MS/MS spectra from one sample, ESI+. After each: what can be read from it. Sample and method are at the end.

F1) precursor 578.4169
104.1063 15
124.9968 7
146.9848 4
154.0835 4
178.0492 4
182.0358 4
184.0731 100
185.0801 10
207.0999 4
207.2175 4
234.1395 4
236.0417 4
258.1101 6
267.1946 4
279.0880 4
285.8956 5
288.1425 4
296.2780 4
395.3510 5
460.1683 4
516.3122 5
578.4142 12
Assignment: Probably LPC 22:1, C30H60NO7P, as [M+H]+. Confidence 0.84. Eluted at 315 s.
Peaks:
- 104.1063 C5H14NO+
- 146.9848 C4H4O4P+
- 184.0731 C5H15NO4P+
- 185.0801 C9H13O4+
- 258.1101 C8H21NO6P+
- 395.3510 C25H47O3+
- 578.4142 C30H61NO7P+ (precursor)

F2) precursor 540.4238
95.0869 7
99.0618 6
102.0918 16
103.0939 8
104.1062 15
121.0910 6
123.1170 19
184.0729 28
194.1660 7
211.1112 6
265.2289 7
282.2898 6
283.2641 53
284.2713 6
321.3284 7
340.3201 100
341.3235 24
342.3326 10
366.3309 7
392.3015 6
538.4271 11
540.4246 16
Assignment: Tentative composition C31H58NO6+. A better scan would help confirm this. Confidence 0.77. Eluted at 315 s.
Peaks:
- 95.0869 C7H11+
- 102.0918 C5H12NO+
- 104.1062 C5H14NO+
- 123.1170 C9H15+
- 211.1112 C15H15O+
- 283.2641 C18H35O2+
- 340.3201 C21H42NO2+
- 392.3015 C20H42NO6+
- 540.4246 C31H58NO6+ (precursor)

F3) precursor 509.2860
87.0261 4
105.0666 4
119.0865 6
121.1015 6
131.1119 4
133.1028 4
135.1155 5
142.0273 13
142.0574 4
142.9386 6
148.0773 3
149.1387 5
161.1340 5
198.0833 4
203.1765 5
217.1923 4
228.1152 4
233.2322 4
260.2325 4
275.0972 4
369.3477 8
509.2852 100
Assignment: Tentative composition C29H42NaO6+. A better scan would help confirm this. Eluted at 328 s.

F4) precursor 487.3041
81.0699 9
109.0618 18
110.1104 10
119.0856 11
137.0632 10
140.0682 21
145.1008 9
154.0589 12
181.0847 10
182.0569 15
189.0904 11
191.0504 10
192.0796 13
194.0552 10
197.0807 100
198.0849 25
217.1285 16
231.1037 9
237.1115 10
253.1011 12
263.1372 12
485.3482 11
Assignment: Tentative composition C29H43O6+. Confidence 0.52. Eluted at 329 s.
Peaks:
- 81.0699 C6H9+
- 119.0856 C9H11+
- 145.1008 C11H13+
- 181.0847 C10H13O3+
- 189.0904 C12H13O2+
- 197.0807 C10H13O4+
- 231.1037 C14H15O3+
- 237.1115 C13H17O4+
- 253.1011 C20H13+

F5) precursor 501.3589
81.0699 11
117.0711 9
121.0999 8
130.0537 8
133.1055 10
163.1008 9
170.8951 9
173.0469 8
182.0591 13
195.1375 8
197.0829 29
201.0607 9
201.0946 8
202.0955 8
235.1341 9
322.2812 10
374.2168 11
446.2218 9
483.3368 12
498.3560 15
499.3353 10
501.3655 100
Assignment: Low-mass fragments fit 117.0711 C9H9+, 81.0699 C6H9+. No formula scored well. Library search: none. Eluted at 329 s.

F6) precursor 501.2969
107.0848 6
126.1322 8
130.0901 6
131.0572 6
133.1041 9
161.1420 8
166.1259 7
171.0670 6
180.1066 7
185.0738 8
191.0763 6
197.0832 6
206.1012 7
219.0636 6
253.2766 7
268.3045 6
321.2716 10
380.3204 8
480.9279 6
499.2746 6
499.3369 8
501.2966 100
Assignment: Tentative composition C24H47NaO7P+. This ion alone may not settle the call. Eluted at 332 s.

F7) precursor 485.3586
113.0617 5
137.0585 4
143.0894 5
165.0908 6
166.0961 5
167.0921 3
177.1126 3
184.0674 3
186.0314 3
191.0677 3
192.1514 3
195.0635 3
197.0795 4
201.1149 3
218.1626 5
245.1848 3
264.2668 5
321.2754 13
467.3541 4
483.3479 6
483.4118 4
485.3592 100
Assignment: Tentative composition C29H50NaO4+. This ion alone may not settle the call. Confidence 0.69. Eluted at 332 s.
Peaks:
- 137.0585 C6H10NaO2+
- 165.0908 C10H13O2+
- 191.0677 C9H12NaO3+
- 195.0635 C8H12NaO4+
- 321.2754 C19H38NaO2+
- 467.3541 C29H48NaO3+ (H2O lost)
- 485.3592 C29H50NaO4+ (precursor)

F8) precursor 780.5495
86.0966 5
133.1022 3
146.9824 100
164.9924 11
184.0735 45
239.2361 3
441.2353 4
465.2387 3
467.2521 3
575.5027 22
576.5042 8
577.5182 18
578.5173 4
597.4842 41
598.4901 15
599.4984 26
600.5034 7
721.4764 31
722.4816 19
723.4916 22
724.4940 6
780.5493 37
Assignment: A weak lead: PC 34:2, C42H80NO8P, [M+Na]+. Confidence 0.59. Eluted at 334 s.
Peaks:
- 86.0966 C5H12N+
- 146.9824 C2H5NaO4P+
- 164.9924 C2H7NaO5P+
- 721.4764 C39H71NaO8P+ (C3H9N lost)
- 723.4916 C39H73NaO8P+ (C3H7N lost)
- 780.5493 C42H80NNaO8P+ (precursor)

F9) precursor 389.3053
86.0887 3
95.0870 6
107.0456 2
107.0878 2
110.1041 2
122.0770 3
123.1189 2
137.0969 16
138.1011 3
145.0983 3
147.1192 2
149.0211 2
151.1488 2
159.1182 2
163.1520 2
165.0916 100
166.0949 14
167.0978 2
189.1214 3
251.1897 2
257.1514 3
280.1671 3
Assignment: Likely formula C25H40O3 ([M+H]+, ion C25H41O3+). A better scan would help confirm this. Confidence 0.84. Eluted at 345 s.
Peaks:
- 95.0870 C7H11+
- 137.0969 C9H13O+
- 165.0916 C10H13O2+
Structure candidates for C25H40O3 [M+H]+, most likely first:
- CC(=O)C(C)CCCC(C)CCCC1(C)CCc2c(C)c(O)c(C)c(C)c2O1: 0.36
- CCCCCCCCCCC1(C)CCc2c(C)c(OC(C)=O)c(C)c(C)c2O1: 0.04
- other: 0.60

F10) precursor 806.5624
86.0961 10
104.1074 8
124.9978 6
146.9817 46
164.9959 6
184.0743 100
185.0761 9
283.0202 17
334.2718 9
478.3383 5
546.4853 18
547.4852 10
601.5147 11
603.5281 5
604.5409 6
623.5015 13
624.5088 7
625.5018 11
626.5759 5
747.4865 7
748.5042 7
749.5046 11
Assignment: Likely formula C46H80NO8P ([M+H]+, ion C46H81NO8P+). Confidence 0.75. Eluted at 350 s.
Peaks:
- 86.0961 C5H12N+
- 104.1074 C5H14NO+
- 164.9959 C4H6O5P+
- 184.0743 C5H15NO4P+
- 604.5409 C35H75NO4P+
- 624.5088 C37H71NO4P+

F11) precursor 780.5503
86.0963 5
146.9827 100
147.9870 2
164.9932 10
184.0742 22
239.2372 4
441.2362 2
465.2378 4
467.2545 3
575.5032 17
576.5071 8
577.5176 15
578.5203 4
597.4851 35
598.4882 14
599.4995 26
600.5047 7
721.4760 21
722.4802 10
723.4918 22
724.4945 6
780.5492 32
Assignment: A weak lead: PC 34:2, C42H80NO8P, [M+Na]+. Confidence 0.60. Eluted at 365 s.
Peaks:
- 86.0963 C5H12N+
- 146.9827 C2H5NaO4P+
- 164.9932 C2H7NaO5P+
- 721.4760 C39H71NaO8P+ (C3H9N lost)
- 723.4918 C39H73NaO8P+ (C3H7N lost)
- 780.5492 C42H80NNaO8P+ (precursor)

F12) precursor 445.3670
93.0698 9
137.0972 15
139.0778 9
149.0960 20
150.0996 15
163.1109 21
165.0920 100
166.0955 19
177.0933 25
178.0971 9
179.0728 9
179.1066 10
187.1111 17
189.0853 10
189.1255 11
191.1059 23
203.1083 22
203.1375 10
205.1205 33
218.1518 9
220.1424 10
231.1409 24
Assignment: Ion formula C29H49O3+; adduct and structure open. A better scan would help confirm this. Confidence 0.97. Eluted at 368 s.
Peaks:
- 93.0698 C7H9+
- 137.0972 C9H13O+
- 149.0960 C10H13O+
- 163.1109 C11H15O+
- 165.0920 C10H13O2+
- 179.1066 C11H15O2+
- 187.1111 C13H15O+
- 191.1059 C12H15O2+
- 203.1083 C13H15O2+

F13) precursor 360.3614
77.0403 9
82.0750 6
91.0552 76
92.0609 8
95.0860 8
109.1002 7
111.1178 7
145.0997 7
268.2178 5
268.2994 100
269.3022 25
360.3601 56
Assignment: Tentatively Cetalkonium, CCCCCCCCCCCCCCCC[N+](C)(C)Cc1ccccc1 or a related isomer (C25H46N, [M]+). Confidence 0.62. Eluted at 371 s.
Peaks:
- 91.0552 C7H7+
- 95.0860 C7H11+
- 109.1002 C8H13+
- 111.1178 C8H15+
- 268.2994 C18H38N+ (C7H8 lost)
- 360.3601 C25H46N+ (precursor)
Structure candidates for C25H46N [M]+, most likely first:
- Cetalkonium, CCCCCCCCCCCCCCCC[N+](C)(C)Cc1ccccc1: 0.62
- other: 0.38

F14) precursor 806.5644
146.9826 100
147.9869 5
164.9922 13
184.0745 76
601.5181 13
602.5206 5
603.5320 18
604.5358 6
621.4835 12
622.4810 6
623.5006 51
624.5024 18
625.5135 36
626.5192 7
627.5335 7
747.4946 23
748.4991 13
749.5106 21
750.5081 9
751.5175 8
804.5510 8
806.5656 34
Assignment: Ion formula C46H81NO8P+; adduct and structure open. Confidence 0.95. Eluted at 378 s.
Peaks:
- 601.5181 C39H69O4+
- 747.4946 C43H72O8P+ (C3H9N lost)
- 748.4991 C42H71NO8P+ (C4H10 lost)
- 749.5106 C43H74O8P+ (C3H7N lost)
- 750.5081 C42H73NO8P+ (C4H8 lost)
- 806.5656 C46H81NO8P+ (precursor)

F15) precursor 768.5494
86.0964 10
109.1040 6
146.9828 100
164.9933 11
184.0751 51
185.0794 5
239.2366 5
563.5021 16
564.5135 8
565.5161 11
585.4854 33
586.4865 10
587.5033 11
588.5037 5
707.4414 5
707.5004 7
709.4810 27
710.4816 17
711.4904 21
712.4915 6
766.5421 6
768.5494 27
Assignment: Tentative composition C43H79NO8P+. Confidence 0.52. Eluted at 379 s.
Peaks:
- 86.0964 C5H12N+
- 239.2366 C16H31O+
- 563.5021 C36H67O4+
- 587.5033 C38H67O4+
- 707.5004 C41H72O7P+ (C2H7NO lost)
- 709.4810 C40H70O8P+ (C3H9N lost)
- 710.4816 C39H69NO8P+ (C4H10 lost)

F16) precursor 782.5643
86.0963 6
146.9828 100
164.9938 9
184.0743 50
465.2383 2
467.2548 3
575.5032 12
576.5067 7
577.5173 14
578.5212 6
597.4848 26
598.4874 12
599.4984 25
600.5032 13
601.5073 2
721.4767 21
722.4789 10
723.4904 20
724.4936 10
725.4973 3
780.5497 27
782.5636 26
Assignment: Probably PC 34:1, C42H82NO8P, as [M+Na]+. Confidence 0.86. Eluted at 380 s.
Peaks:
- 86.0963 C5H12N+
- 146.9828 C2H5NaO4P+
- 723.4904 C39H73NaO8P+ (C3H9N lost)
- 782.5636 C42H82NNaO8P+ (precursor)

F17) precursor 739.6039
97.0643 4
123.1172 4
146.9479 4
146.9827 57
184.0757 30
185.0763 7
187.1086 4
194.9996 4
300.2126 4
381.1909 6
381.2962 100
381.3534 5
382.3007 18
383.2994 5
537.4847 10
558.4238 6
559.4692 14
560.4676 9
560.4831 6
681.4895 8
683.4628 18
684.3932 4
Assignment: Tentative composition C43H84N2O5P+. A better scan would help confirm this. Eluted at 380 s.

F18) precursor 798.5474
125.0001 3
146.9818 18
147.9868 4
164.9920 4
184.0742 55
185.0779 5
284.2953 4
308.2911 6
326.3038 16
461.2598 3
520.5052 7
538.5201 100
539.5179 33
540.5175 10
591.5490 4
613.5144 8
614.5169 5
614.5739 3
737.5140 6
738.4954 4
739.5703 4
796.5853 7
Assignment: Probably PI-Cer 34:0;O3, C40H80NO12P, as [M+H]+. Confidence 0.71. Eluted at 383 s.
Peaks:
- 184.0742 C5H15NO4P+
- 326.3038 C20H40NO2+
- 538.5201 C34H68NO3+
- 539.5179 C38H67O+
- 540.5175 C37H66NO+
- 591.5490 C35H76O4P+
- 614.5169 C39H68NO4+

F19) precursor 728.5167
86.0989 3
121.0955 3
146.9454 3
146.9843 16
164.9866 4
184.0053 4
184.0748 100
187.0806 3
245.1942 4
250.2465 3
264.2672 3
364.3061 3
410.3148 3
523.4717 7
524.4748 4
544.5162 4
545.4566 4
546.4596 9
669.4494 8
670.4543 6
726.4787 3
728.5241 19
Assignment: Tentative composition C40H75NO8P+. Confidence 0.66. Eluted at 390 s.
Peaks:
- 146.9843 C4H4O4P+
- 523.4717 C33H63O4+
- 545.4566 C35H61O4+
- 669.4494 C37H66O8P+ (C3H9N lost)
- 728.5241 C40H75NO8P+ (precursor)

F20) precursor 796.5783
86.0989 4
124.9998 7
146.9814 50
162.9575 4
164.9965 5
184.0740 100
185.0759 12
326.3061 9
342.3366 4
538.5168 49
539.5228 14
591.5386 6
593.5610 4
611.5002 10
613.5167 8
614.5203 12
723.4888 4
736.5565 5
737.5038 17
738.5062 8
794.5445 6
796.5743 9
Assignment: Tentative composition C45H83NO8P+. Eluted at 394 s.
Peaks:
- 124.9998 C2H6O4P+
- 164.9965 C4H6O5P+
- 184.0740 C5H15NO4P+
- 326.3061 C20H40NO2+
- 591.5386 C38H71O4+

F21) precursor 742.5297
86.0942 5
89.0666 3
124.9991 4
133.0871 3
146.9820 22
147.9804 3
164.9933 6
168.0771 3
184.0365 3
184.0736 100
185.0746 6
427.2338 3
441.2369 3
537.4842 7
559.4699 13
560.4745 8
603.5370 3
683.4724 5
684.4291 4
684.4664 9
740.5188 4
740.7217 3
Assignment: Tentative composition C39H78NNaO8P+. Confidence 0.82. Eluted at 395 s.
Peaks:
- 146.9820 C2H5NaO4P+
- 164.9933 C2H7NaO5P+

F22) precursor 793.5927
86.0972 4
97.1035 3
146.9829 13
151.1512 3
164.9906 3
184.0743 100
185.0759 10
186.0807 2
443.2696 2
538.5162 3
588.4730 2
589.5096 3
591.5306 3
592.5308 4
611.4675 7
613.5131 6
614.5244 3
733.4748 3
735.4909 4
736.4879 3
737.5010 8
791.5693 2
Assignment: A weak lead: PC 38:4, C46H84NO8P, [M+H-H2O]+. What was isolated is the M+1 isotope of that ion. Confidence 0.66. Eluted at 395 s.

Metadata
Source: Mus musculus
Mass spectrometer: impact
Run details: material: feces; genotype: ApoE knockout
Dataset: ApoE-Knockout Mice Hypoxia Antibiotics
